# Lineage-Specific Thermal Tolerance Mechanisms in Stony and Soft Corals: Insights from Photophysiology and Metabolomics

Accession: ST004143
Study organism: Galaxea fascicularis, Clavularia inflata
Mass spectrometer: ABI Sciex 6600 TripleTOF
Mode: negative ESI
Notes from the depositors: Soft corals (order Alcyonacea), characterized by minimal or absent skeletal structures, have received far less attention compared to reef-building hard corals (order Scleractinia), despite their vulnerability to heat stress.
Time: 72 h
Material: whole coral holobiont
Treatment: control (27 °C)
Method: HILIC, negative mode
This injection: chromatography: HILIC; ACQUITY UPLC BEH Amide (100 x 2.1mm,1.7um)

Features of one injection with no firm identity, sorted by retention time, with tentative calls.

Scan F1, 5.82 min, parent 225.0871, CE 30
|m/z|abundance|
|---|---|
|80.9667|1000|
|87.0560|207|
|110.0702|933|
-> Ion formula C10H13N2O4-; adduct and structure open. This scan alone may not settle the call.

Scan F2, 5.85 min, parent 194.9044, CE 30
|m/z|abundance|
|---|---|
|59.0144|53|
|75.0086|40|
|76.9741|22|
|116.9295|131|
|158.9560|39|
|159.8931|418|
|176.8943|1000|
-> Reads as inorganic or metal-containing ion.

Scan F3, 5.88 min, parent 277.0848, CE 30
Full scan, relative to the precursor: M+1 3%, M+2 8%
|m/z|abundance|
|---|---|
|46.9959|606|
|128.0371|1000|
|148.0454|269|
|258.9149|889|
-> C10H17N2O5S-; most likely C10H18N2O5S as [M-H]-. No structure assigned. Likely class: Carboxylic acids and derivatives. This scan alone may not settle the call.
Candidates for C10H18N2O5S [M-H]-, with the chance of each: gamma-Glutamylmethionine, CSCCC(NC(=O)CCC(N)C(=O)O)C(=O)O (42%); none of these (58%)
Annotated peaks: 46.9959 CH3S-; 148.0454 C5H10NO2S-

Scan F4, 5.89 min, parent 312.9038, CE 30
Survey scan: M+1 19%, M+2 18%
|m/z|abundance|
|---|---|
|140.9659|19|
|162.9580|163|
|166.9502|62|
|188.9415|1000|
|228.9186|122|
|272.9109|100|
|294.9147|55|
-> Reads as inorganic or metal-containing ion. This scan alone may not settle the call.

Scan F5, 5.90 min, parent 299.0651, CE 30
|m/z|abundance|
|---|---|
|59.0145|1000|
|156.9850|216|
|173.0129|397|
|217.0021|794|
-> [M+Na-2H]- of C10H18N2O5S; best candidate, uncertain: gamma-Glutamylmethionine, CSCCC(NC(=O)CCC(N)C(=O)O)C(=O)O. Another ion of the same compound would help confirm this. The spectrum may be mixed.
Annotated peaks: 59.0145 C2H3O2-

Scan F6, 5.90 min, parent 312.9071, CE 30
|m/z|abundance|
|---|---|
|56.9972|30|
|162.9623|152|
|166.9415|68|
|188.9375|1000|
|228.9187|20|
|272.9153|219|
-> Reads as inorganic or metal-containing ion.

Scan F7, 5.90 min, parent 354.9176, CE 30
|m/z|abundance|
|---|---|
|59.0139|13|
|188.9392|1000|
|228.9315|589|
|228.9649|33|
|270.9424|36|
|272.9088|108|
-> Reads as inorganic or metal-containing ion.

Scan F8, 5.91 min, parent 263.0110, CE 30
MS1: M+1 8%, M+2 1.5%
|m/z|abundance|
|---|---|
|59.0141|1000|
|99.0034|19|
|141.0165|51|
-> Reads as salt cluster ion (C6H10O7Na3-).
